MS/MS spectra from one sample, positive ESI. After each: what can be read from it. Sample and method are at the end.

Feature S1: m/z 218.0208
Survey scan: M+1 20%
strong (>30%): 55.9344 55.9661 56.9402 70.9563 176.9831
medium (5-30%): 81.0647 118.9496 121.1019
Likely inorganic or metal-containing ion. Eluted at 28.9 min. CE 20.

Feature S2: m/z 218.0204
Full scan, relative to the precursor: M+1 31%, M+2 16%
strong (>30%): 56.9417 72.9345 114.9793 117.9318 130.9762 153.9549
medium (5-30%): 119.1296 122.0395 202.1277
Likely inorganic or metal-containing ion. Eluted at 28.9 min. CE 20.

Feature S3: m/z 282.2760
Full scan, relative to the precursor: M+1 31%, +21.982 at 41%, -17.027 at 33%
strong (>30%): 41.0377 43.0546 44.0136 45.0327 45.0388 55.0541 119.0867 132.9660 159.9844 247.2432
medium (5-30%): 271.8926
Best ion formula, uncertain: C18H36NO+. This scan alone may not settle the call. Eluted at 28.9 min. CE 20.
Peak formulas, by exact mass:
- m/z 247.2432 C18H31+ (H2O + NH3 lost)
- m/z 119.0867 C9H11+
- m/z 55.0541 C4H7+
- m/z 45.0327 C2H5O+
- m/z 44.0136 CH2NO+
- m/z 43.0546 C3H7+
- m/z 41.0377 C3H5+

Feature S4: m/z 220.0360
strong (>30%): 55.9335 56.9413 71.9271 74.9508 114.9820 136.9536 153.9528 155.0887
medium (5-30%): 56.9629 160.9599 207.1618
Likely inorganic or metal-containing ion. Eluted at 28.9 min. CE 20.

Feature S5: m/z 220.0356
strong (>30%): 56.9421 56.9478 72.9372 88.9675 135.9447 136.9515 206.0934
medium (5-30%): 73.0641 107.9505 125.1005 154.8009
Likely inorganic or metal-containing ion. Eluted at 28.9 min. CE 20.

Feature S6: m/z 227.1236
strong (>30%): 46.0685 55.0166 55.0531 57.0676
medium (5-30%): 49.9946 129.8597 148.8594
Best ion formula, uncertain: C12H19O4+. This scan alone may not settle the call. Some main peaks are unassigned, so the spectrum may be mixed. Eluted at 28.9 min. CE 20.

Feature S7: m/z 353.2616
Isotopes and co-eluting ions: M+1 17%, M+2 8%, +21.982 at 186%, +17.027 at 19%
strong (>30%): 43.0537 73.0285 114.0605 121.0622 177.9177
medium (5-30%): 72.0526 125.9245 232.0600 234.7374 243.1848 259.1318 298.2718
Small ions: 73.0285 C3H5O2+, 43.0537 C3H7+. Eluted at 28.9 min. CE 20.

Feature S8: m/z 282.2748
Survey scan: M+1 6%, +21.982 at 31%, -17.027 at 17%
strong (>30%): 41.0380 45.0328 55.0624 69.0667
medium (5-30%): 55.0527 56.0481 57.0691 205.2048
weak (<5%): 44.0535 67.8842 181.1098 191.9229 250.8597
Best ion formula, uncertain: C18H36NO+. This scan alone may not settle the call. Eluted at 28.9 min. CE 20.
Peak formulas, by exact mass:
- m/z 57.0691 C4H9+
- m/z 56.0481 C3H6N+
- m/z 55.0527 C4H7+
- m/z 45.0328 C2H5O+
- m/z 41.0380 C3H5+

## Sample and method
Organism: Homo sapiens
Instrument: Bruker TIMS tof MS
Preparation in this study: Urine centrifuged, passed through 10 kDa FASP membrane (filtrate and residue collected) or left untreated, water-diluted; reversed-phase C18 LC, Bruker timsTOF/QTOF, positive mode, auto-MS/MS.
Material: urine
Extract: FASP filtrate
This injection: sample source: Urine; factor: Metabolite peak Area
Data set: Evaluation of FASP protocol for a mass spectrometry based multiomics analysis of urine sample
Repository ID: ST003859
